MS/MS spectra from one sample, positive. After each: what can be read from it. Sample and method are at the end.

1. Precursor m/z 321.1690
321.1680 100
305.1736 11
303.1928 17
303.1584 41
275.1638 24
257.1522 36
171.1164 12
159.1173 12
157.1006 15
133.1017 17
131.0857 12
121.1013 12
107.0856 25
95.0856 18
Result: Low-mass fragments fit 171.1164 C13H15+, 159.1173 C12H15+, 157.1006 C12H13+, 133.1017 C10H13+, 131.0857 C10H11+, 121.1013 C9H13+, 107.0856 C8H11+, 95.0856 C7H11+. Observed at 7.3 min.

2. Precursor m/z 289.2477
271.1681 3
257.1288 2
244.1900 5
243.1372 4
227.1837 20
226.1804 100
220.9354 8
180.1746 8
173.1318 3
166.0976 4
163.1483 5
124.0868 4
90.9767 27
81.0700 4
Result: No confident match or formula. Observed at 7.3 min.

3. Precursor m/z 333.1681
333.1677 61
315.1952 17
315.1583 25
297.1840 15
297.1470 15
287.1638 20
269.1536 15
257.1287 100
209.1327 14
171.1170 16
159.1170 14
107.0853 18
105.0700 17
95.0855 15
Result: Low-mass fragments fit 171.1170 C13H15+, 159.1170 C12H15+, 107.0853 C8H11+, 105.0700 C8H9+, 95.0855 C7H11+. Observed at 7.3 min.

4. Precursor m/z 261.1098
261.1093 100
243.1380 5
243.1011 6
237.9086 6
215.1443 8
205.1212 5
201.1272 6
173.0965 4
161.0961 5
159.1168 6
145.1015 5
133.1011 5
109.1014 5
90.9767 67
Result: Low-mass fragments fit 159.1168 C12H15+, 145.1015 C11H13+, 133.1011 C10H13+, 109.1014 C8H13+. Observed at 7.3 min.

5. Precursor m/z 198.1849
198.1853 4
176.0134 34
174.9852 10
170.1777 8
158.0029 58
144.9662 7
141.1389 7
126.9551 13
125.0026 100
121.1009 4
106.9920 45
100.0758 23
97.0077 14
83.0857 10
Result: Low-mass fragments fit 141.1389 C8H17N2+, 100.0758 C5H10NO+, 83.0857 C6H11+. Observed at 7.3 min.

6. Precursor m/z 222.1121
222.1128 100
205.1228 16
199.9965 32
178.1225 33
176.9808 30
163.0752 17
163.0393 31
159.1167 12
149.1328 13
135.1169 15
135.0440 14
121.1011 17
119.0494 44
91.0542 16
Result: Low-mass fragments fit 159.1167 C12H15+, 135.1169 C10H15+, 121.1011 C9H13+, 91.0542 C7H7+. Observed at 7.3 min.

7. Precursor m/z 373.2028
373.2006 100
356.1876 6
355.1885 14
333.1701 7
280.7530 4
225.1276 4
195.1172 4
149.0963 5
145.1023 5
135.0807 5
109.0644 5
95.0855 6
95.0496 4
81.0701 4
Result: Low-mass fragments fit 149.0963 C10H13O+, 135.0807 C9H11O+, 95.0855 C7H11+, 95.0496 C6H7O+, 81.0701 C6H9+. Observed at 7.3 min.

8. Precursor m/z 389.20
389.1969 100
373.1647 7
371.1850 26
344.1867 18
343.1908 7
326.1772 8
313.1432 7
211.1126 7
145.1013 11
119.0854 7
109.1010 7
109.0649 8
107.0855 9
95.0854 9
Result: Low-mass fragments fit 145.1013 C11H13+, 119.0854 C9H11+, 109.1010 C8H13+, 109.0649 C7H9O+, 107.0855 C8H11+, 95.0854 C7H11+. Observed at 7.3 min.

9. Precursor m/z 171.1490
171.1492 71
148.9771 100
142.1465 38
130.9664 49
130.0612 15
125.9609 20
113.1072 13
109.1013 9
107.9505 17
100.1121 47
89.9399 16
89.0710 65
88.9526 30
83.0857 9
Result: Low-mass fragments fit 113.1072 C6H13N2+, 109.1013 C8H13+, 100.1121 C6H14N+, 89.0710 C3H9N2O+, 83.0857 C6H11+. Observed at 7.3 min.

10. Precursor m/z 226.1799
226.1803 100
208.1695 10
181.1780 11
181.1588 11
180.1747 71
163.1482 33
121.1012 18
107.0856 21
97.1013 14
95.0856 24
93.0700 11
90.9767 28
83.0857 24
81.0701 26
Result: Low-mass fragments fit 163.1482 C12H19+, 121.1012 C9H13+, 107.0856 C8H11+, 97.1013 C7H13+, 95.0856 C7H11+, 93.0700 C7H9+, 83.0857 C6H11+, 81.0701 C6H9+. Observed at 7.3 min.

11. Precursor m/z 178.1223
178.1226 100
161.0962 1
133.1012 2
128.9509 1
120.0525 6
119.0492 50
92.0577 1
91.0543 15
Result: Low-mass fragments fit 91.0543 C7H7+. Observed at 7.3 min.

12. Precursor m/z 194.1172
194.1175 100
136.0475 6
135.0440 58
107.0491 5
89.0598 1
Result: Low-mass fragments fit 107.0491 C7H7O+. Observed at 7.4 min.

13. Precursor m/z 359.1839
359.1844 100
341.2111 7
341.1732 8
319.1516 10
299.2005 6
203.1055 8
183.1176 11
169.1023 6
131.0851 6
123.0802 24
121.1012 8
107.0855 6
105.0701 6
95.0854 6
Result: Low-mass fragments fit 131.0851 C10H11+, 123.0802 C8H11O+, 121.1012 C9H13+, 107.0855 C8H11+, 105.0701 C8H9+, 95.0854 C7H11+. Observed at 7.4 min.

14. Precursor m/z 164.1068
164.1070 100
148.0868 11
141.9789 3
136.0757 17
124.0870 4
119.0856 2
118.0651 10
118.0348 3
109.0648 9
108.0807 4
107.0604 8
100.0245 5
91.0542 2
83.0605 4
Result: Low-mass fragments fit 148.0868 C8H10N3+, 136.0757 C8H10NO+, 124.0870 C6H10N3+, 119.0856 C9H11+, 118.0651 C8H8N+, 109.0648 C7H9O+, 108.0807 C7H10N+, 107.0604 C6H7N2+, 91.0542 C7H7+. Observed at 7.4 min.

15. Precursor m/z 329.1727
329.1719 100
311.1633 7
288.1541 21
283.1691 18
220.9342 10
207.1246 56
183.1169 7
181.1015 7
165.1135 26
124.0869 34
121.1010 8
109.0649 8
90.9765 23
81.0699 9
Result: Low-mass fragments fit 165.1135 C8H13N4+, 124.0869 C6H10N3+, 121.1010 C9H13+, 109.0649 C7H9O+, 81.0699 C6H9+. Observed at 7.4 min.

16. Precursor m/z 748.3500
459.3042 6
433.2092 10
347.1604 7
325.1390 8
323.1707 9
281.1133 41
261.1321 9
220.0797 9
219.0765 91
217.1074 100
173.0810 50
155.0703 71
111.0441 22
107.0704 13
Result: Low-mass fragments fit 173.0810 C8H13O4+, 155.0703 C8H11O3+, 111.0441 C6H7O2+, 107.0704 C4H11O3+. Observed at 7.4 min.

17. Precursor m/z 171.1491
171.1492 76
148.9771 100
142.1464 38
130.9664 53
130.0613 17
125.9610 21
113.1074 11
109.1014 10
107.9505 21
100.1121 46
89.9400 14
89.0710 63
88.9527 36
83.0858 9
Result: Low-mass fragments fit 113.1074 C6H13N2+, 109.1014 C8H13+, 100.1121 C6H14N+, 89.0710 C3H9N2O+, 83.0858 C6H11+. Observed at 7.4 min.

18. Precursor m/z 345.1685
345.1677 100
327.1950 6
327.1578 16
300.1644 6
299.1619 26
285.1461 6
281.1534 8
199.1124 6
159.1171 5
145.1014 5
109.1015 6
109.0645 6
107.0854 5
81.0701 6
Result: Low-mass fragments fit 159.1171 C12H15+, 145.1014 C11H13+, 109.1015 C8H13+, 107.0854 C8H11+, 81.0701 C6H9+. Observed at 7.4 min.

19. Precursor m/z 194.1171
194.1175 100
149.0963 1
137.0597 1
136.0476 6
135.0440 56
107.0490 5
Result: Low-mass fragments fit 107.0490 C7H7O+. Observed at 7.4 min.

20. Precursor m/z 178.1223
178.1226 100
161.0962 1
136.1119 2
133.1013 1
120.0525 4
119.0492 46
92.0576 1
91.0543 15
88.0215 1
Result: Low-mass fragments fit 91.0543 C7H7+. Observed at 7.4 min.

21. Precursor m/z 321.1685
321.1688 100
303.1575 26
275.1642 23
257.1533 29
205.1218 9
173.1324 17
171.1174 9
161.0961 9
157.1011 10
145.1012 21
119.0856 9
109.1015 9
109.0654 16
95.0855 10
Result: Low-mass fragments fit 173.1324 C13H17+, 171.1174 C13H15+, 157.1011 C12H13+, 145.1012 C11H13+, 119.0856 C9H11+, 109.1015 C8H13+, 109.0654 C7H9O+, 95.0855 C7H11+. Observed at 7.5 min.

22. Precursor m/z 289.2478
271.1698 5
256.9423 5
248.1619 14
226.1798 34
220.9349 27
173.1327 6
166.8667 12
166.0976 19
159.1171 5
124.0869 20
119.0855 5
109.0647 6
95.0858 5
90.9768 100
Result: No confident match or formula. Observed at 7.5 min.

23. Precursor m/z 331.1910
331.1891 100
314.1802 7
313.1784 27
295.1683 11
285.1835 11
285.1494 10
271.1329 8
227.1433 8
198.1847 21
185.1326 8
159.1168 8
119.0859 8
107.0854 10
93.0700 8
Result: Low-mass fragments fit 159.1168 C12H15+, 119.0859 C9H11+, 107.0854 C8H11+, 93.0700 C7H9+. Observed at 7.5 min.

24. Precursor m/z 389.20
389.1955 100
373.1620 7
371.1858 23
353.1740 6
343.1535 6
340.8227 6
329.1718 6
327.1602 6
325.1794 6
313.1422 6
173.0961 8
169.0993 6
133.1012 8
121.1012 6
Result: Low-mass fragments fit 133.1012 C10H13+, 121.1012 C9H13+. Observed at 7.5 min.

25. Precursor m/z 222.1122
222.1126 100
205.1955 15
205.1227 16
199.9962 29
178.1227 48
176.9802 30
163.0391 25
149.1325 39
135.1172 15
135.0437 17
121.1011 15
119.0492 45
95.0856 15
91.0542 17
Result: Low-mass fragments fit 135.1172 C10H15+, 121.1011 C9H13+, 95.0856 C7H11+, 91.0542 C7H7+. Observed at 7.5 min.

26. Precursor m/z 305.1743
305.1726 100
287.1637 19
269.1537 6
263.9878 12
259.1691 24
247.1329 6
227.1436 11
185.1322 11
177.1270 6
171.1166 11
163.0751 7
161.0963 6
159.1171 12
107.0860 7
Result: Low-mass fragments fit 171.1166 C13H15+, 159.1171 C12H15+, 107.0860 C8H11+. Observed at 7.5 min.

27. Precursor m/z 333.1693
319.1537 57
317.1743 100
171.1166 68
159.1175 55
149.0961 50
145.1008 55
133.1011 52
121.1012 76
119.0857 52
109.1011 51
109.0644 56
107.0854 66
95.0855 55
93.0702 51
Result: Low-mass fragments fit 171.1166 C13H15+, 159.1175 C12H15+, 149.0961 C10H13O+, 145.1008 C11H13+, 133.1011 C10H13+, 121.1012 C9H13+, 119.0857 C9H11+, 109.1011 C8H13+, 107.0854 C8H11+, 95.0855 C7H11+, 93.0702 C7H9+. Observed at 7.5 min.

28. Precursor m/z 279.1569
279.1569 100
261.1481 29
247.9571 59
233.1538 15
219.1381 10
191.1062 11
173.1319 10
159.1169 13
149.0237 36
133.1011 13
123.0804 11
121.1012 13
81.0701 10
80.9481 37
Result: Low-mass fragments fit 173.1319 C13H17+, 123.0804 C8H11O+, 121.1012 C9H13+, 81.0701 C6H9+. Observed at 7.5 min.

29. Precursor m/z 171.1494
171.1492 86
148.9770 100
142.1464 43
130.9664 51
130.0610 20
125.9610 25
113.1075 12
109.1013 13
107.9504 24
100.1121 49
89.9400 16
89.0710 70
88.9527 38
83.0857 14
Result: Low-mass fragments fit 113.1075 C6H13N2+, 109.1013 C8H13+, 100.1121 C6H14N+, 89.0710 C3H9N2O+, 83.0857 C6H11+. Observed at 7.5 min.

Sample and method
Source given for the study: environmental samples
Instrument: Q Exactive
Preparation in this study: Seawater extracted on PPL solid-phase cartridges, eluted with methanol; LC-MS/MS in positive mode on a Q Exactive.
Sample: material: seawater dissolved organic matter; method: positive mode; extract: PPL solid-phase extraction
Title: Marine DOM Hawaii K-Bay Survey
Tags: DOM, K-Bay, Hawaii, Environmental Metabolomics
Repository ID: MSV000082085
